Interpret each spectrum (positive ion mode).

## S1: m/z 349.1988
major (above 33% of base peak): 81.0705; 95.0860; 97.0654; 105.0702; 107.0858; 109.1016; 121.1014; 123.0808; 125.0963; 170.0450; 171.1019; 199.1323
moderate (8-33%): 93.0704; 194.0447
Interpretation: By mass alone: 171.1019 C9H15O3+, 125.0963 C8H13O+, 123.0808 C8H11O+, 121.1014 C9H13+, 109.1016 C8H13+, 107.0858 C8H11+, 105.0702 C8H9+, 97.0654 C6H9O+, 95.0860 C7H11+, 93.0704 C7H9+, 81.0705 C6H9+. Formula candidates: C18H30NaO5+ 0.09. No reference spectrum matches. Retention 700 s.

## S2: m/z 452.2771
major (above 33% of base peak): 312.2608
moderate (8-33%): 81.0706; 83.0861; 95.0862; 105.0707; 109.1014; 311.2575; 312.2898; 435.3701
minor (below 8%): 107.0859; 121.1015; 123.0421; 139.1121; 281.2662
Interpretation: Ion formula C21H43NO7P+; adduct and structure open. This scan alone may not settle the call. Retention 704 s.

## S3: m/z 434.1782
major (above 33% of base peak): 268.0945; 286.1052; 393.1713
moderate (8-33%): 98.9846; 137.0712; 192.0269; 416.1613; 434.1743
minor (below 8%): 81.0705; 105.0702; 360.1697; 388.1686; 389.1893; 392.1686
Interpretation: Ion formula probably C20H29NNaO8+. Another ion of the same compound would help confirm this. Retention 705 s.
Assigned peaks: 392.1686 C18H27NNaO7+ (loss of C2H2O) | 286.1052 C14H17NNaO4+ | 268.0945 C14H15NNaO3+ | 192.0269 C7H7NNaO4+ | 105.0702 C8H9+ | 81.0705 C6H9+

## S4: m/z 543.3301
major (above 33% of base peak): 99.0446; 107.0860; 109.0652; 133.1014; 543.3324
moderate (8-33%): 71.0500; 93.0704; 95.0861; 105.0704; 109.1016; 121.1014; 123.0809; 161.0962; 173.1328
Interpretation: Ion formula probably C30H48NaO7+. Another ion of the same compound would help confirm this. Retention 706 s.
Assigned peaks: 543.3324 C30H48NaO7+ precursor | 173.1328 C13H17+ | 161.0962 C11H13O+ | 133.1014 C10H13+ | 123.0809 C8H11O+ | 121.1014 C9H13+ | 109.1016 C8H13+ | 109.0652 C7H9O+ | 107.0860 C8H11+ | 105.0704 C8H9+ | 99.0446 C5H7O2+ | 95.0861 C7H11+ | 93.0704 C7H9+ | 71.0500 C4H7O+

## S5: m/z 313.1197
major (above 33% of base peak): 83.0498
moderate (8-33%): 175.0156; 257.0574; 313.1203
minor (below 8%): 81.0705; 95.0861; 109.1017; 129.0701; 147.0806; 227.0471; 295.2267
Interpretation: Neutral losses: C4H8 to 257.0574. Formula candidates: C15H22O5P+ 0.50; C20H18NaO2+ 0.10. Top candidate: [M+H]+ of C15H21O5P. Assuming C15H22O5P+: fragment formulas: 257.0574 C11H14O5P+, 227.0471 C10H12O4P+, 175.0156 C6H8O4P+, 83.0498 C5H7O+. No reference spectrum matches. Retention 706 s.

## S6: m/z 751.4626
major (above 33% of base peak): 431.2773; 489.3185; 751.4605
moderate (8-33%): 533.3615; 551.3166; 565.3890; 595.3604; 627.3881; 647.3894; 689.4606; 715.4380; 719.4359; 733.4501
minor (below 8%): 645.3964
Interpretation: Ion formula probably C39H68NaO12+. Retention 708 s.

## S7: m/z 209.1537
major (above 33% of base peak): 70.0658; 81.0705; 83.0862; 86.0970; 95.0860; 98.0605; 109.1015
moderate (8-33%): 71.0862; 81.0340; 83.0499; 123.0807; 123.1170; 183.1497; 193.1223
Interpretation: By mass alone: 123.1170 C9H15+, 123.0807 C8H11O+, 109.1015 C8H13+, 95.0860 C7H11+, 86.0970 C5H12N+, 83.0862 C6H11+, 83.0499 C5H7O+, 81.0705 C6H9+, 81.0340 C5H5O+. No formula scored well. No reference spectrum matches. Retention 710 s.

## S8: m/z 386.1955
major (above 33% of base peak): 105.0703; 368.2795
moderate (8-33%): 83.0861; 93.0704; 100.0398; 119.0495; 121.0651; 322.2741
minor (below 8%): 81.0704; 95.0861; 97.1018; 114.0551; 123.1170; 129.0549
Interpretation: Ion C22H28NO5+, likely [M+NH4]+ of C22H24O5; structure open. This scan alone may not settle the call. Retention 711 s.
Assigned peaks: 129.0549 C6H9O3+ | 123.1170 C9H15+ | 121.0651 C8H9O+ | 119.0495 C8H7O+ | 105.0703 C8H9+ | 97.1018 C7H13+ | 95.0861 C7H11+ | 93.0704 C7H9+ | 83.0861 C6H11+ | 81.0704 C6H9+

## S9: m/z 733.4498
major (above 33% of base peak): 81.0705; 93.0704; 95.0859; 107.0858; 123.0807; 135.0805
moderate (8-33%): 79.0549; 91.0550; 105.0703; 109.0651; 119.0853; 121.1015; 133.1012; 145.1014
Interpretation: Ion C39H66NaO11+, likely [M+Na]+ of C39H66O11; structure open. This scan alone may not settle the call. Retention 714 s.
Assigned peaks: 145.1014 C11H13+ | 135.0805 C9H11O+ | 133.1012 C10H13+ | 123.0807 C8H11O+ | 121.1015 C9H13+ | 119.0853 C9H11+ | 109.0651 C7H9O+ | 107.0858 C8H11+ | 105.0703 C8H9+ | 95.0859 C7H11+ | 93.0704 C7H9+ | 91.0550 C7H7+ | 81.0705 C6H9+ | 79.0549 C6H7+

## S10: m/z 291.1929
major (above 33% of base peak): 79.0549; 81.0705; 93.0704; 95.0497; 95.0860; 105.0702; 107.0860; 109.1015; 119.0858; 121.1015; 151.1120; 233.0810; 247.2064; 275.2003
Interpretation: Ion formula probably C16H28NaO3+. Possibly formed in the source. Retention 716 s.
Assigned peaks: 151.1120 C10H15O+ | 121.1015 C9H13+ | 119.0858 C9H11+ | 109.1015 C8H13+ | 107.0860 C8H11+ | 105.0702 C8H9+ | 95.0860 C7H11+ | 95.0497 C6H7O+ | 93.0704 C7H9+ | 81.0705 C6H9+ | 79.0549 C6H7+

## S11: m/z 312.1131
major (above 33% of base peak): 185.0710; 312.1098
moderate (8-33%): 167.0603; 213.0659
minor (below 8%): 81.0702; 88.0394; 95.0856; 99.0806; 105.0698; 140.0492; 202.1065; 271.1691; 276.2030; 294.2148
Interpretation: By mass alone: 95.0856 C7H11+, 81.0702 C6H9+. No formula scored well. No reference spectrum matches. Retention 717 s.

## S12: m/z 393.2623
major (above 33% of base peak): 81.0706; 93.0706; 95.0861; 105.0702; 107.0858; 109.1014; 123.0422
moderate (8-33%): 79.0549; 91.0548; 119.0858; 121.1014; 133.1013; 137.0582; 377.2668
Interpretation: Ion formula probably C21H38NaO5+. Retention 718 s.
Assigned peaks: 137.0582 C6H10NaO2+ | 133.1013 C10H13+ | 123.0422 C5H8NaO2+ | 121.1014 C9H13+ | 119.0858 C9H11+ | 109.1014 C8H13+ | 107.0858 C8H11+ | 105.0702 C8H9+ | 95.0861 C7H11+ | 93.0706 C7H9+ | 91.0548 C7H7+ | 81.0706 C6H9+ | 79.0549 C6H7+

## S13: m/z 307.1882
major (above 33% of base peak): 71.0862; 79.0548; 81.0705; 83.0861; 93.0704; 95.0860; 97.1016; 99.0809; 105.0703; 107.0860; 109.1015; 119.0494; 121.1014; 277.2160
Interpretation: Ion C16H28NaO4+, likely [M+Na]+ of C16H28O4; structure open. Retention 719 s.
Assigned peaks: 121.1014 C9H13+ | 119.0494 C8H7O+ | 109.1015 C8H13+ | 107.0860 C8H11+ | 105.0703 C8H9+ | 99.0809 C6H11O+ | 97.1016 C7H13+ | 95.0860 C7H11+ | 93.0704 C7H9+ | 83.0861 C6H11+ | 81.0705 C6H9+ | 79.0548 C6H7+ | 71.0862 C5H11+

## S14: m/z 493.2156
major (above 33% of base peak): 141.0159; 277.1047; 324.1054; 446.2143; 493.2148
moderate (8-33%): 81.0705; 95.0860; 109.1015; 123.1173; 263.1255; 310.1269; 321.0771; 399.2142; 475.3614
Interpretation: Ion C22H34N2NaO9+, likely [M+Na]+ of C22H34N2O9; structure open. Retention 720 s.
Assigned peaks: 493.2148 C22H34N2NaO9+ precursor | 399.2142 C19H31N2O7+ (loss of C3H3NaO2) | 324.1054 C13H19NNaO7+ | 310.1269 C13H21NNaO6+ | 263.1255 C13H20NaO4+ | 141.0159 C4H6NaO4+ | 123.1173 C9H15+ | 109.1015 C8H13+ | 95.0860 C7H11+ | 81.0705 C6H9+

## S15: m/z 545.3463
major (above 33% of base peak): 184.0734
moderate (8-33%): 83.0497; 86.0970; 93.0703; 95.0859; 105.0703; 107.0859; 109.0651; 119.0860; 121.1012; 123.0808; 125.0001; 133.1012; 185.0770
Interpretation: By mass alone: 133.1012 C10H13+, 123.0808 C8H11O+, 121.1012 C9H13+, 119.0860 C9H11+, 109.0651 C7H9O+, 107.0859 C8H11+, 105.0703 C8H9+, 95.0859 C7H11+, 93.0703 C7H9+, 86.0970 C5H12N+, 83.0497 C5H7O+. No formula scored well. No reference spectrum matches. Retention 722 s.

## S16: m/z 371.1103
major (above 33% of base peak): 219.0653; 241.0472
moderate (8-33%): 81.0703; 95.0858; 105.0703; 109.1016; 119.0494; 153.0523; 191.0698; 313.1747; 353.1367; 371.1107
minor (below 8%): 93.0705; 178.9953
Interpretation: By mass alone: 109.1016 C8H13+, 105.0703 C8H9+, 95.0858 C7H11+, 93.0705 C7H9+, 81.0703 C6H9+. Formula candidates: C18H20NaO7+ 0.39. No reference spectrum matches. Retention 724 s.

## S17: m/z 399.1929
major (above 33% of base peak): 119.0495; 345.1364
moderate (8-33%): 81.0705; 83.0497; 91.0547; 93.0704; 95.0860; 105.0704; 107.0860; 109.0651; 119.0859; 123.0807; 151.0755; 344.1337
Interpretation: By mass alone: 123.0807 C8H11O+, 119.0859 C9H11+, 109.0651 C7H9O+, 107.0860 C8H11+, 105.0704 C8H9+, 95.0860 C7H11+, 93.0704 C7H9+, 91.0547 C7H7+, 83.0497 C5H7O+, 81.0705 C6H9+. No formula scored well. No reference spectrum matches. Retention 724 s.

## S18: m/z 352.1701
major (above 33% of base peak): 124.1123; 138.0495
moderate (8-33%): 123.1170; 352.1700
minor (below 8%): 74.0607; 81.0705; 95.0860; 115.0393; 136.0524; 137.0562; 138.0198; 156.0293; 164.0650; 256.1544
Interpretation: By mass alone: 124.1123 C8H14N+, 123.1170 C9H15+. No formula scored well. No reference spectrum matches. Retention 727 s.

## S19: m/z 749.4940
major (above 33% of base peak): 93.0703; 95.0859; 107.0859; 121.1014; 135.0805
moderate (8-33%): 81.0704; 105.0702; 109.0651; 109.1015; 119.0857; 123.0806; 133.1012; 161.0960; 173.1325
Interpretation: By mass alone: 173.1325 C13H17+, 135.0805 C9H11O+, 133.1012 C10H13+, 123.0806 C8H11O+, 121.1014 C9H13+, 119.0857 C9H11+, 109.1015 C8H13+, 109.0651 C7H9O+, 107.0859 C8H11+, 105.0702 C8H9+, 95.0859 C7H11+, 93.0703 C7H9+, 81.0704 C6H9+. Formula candidates: C41H69N2O10+ 0.36. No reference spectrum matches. Retention 728 s.

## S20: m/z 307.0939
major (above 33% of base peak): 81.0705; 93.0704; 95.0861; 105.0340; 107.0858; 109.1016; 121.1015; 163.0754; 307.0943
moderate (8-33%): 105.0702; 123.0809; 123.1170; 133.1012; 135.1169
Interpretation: Ion formula probably C17H16NaO4+. This scan alone may not settle the call. Retention 729 s.
Assigned peaks: 307.0943 C17H16NaO4+ precursor | 163.0754 C10H11O2+ | 133.1012 C10H13+ | 123.0809 C8H11O+ | 121.1015 C9H13+ | 107.0858 C8H11+ | 105.0702 C8H9+ | 105.0340 C7H5O+ | 95.0861 C7H11+ | 93.0704 C7H9+ | 81.0705 C6H9+
Possible structures for C17H16O4 [M+Na]+ (probability): CC(COC(=O)c1ccccc1)OC(=O)c1ccccc1 0.08 | (7-methyl-3,4-dihydro-2H-1,5-benzodioxepin-3-yl) benzoate, Cc1ccc2c(c1)OCC(OC(=O)c1ccccc1)CO2 0.05 | not listed 0.87

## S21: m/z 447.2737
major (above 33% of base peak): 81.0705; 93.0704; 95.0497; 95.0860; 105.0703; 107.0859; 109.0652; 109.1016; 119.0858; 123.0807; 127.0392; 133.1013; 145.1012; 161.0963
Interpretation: Ion formula probably C26H39O6+. Retention 730 s.
Assigned peaks: 161.0963 C11H13O+ | 145.1012 C11H13+ | 133.1013 C10H13+ | 127.0392 C6H7O3+ | 123.0807 C8H11O+ | 119.0858 C9H11+ | 109.1016 C8H13+ | 109.0652 C7H9O+ | 107.0859 C8H11+ | 105.0703 C8H9+ | 95.0860 C7H11+ | 95.0497 C6H7O+ | 93.0704 C7H9+ | 81.0705 C6H9+

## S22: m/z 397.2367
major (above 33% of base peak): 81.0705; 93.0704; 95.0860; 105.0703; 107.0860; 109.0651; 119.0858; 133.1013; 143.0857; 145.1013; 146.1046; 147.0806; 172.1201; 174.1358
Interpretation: Ion formula probably C25H33O4+. Retention 734 s.
Assigned peaks: 147.0806 C10H11O+ | 145.1013 C11H13+ | 143.0857 C11H11+ | 133.1013 C10H13+ | 119.0858 C9H11+ | 109.0651 C7H9O+ | 107.0860 C8H11+ | 105.0703 C8H9+ | 95.0860 C7H11+ | 93.0704 C7H9+ | 81.0705 C6H9+
Possible structures for C25H32O4 [M+H]+ (probability): CC(C=CC=C(C)CCCc1ccoc1)=CCCC(C)C=C1OC(=O)C(C)=C1O 0.13 | CC(=CC1C=C(C)C2CCC(C)C2C12OC(O)=C(C)C2=O)CCCc1ccoc1 0.09 | CC(=CC=CC1(C)CCCc2ccoc21)CCCC(C)C=C1OC(=O)C(C)=C1O 0.04 | not listed 0.74

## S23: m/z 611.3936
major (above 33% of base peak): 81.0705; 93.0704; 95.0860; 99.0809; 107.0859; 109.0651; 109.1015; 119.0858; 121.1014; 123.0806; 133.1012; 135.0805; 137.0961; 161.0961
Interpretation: Formula candidates: C37H55O7+ 0.71. Top candidate: [M+H]+ of C37H54O7. Assuming C37H55O7+: peaks explained: 161.0961 C11H13O+, 137.0961 C9H13O+, 135.0805 C9H11O+, 133.1012 C10H13+, 123.0806 C8H11O+, 121.1014 C9H13+, 119.0858 C9H11+, 109.1015 C8H13+, 109.0651 C7H9O+, 107.0859 C8H11+, 99.0809 C6H11O+, 95.0860 C7H11+, 93.0704 C7H9+, 81.0705 C6H9+. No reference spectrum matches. Retention 734 s.

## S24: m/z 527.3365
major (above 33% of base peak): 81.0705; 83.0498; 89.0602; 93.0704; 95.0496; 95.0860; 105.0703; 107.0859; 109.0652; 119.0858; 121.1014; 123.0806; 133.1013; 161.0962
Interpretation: Ion formula probably C32H47O6+. This scan alone may not settle the call. Retention 735 s.
Assigned peaks: 161.0962 C11H13O+ | 133.1013 C10H13+ | 123.0806 C8H11O+ | 121.1014 C9H13+ | 119.0858 C9H11+ | 109.0652 C7H9O+ | 107.0859 C8H11+ | 105.0703 C8H9+ | 95.0860 C7H11+ | 95.0496 C6H7O+ | 93.0704 C7H9+ | 83.0498 C5H7O+ | 81.0705 C6H9+

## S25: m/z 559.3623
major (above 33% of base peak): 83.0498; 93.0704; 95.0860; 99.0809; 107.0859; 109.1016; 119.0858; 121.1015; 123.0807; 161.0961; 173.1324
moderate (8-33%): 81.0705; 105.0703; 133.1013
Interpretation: Ion formula probably C33H51O7+. Retention 736 s.
Assigned peaks: 173.1324 C13H17+ | 161.0961 C11H13O+ | 133.1013 C10H13+ | 123.0807 C8H11O+ | 121.1015 C9H13+ | 119.0858 C9H11+ | 109.1016 C8H13+ | 107.0859 C8H11+ | 105.0703 C8H9+ | 99.0809 C6H11O+ | 95.0860 C7H11+ | 93.0704 C7H9+ | 83.0498 C5H7O+ | 81.0705 C6H9+

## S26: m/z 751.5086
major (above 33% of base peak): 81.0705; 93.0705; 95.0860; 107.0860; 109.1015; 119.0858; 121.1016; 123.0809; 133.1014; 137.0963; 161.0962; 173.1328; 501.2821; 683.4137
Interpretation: By mass alone: 173.1328 C13H17+, 161.0962 C11H13O+, 137.0963 C9H13O+, 133.1014 C10H13+, 123.0809 C8H11O+, 121.1016 C9H13+, 119.0858 C9H11+, 109.1015 C8H13+, 107.0860 C8H11+, 95.0860 C7H11+, 93.0705 C7H9+, 81.0705 C6H9+. No formula scored well. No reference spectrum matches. Retention 737 s.

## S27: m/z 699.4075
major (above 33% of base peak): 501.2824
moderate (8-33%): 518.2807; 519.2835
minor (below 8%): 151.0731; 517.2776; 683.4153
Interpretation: Ion C38H60NaO10+, likely [M+Na]+ of C38H60O10; structure open. Retention 739 s.
Assigned peaks: 517.2776 C27H42NaO8+ | 501.2824 C27H42NaO7+

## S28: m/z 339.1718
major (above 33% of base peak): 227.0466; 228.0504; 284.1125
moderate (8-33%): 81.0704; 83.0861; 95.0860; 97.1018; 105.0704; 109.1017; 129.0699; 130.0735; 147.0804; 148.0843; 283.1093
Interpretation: Neutral losses: C4H8 to 283.1093. By mass alone: 147.0804 C10H11O+, 129.0699 C10H9+, 109.1017 C8H13+, 105.0704 C8H9+, 97.1018 C7H13+, 95.0860 C7H11+, 83.0861 C6H11+, 81.0704 C6H9+. No formula scored well. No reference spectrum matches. Retention 741 s.

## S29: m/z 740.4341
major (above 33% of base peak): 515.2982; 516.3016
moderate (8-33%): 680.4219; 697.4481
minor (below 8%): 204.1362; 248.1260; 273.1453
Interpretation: Ion formula probably C40H63NNaO10+. Retention 744 s.

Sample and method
Organism listed for the study: Streptomyces
Mass spectrometer: Q Exactive
Sample: extract: methanol
Study: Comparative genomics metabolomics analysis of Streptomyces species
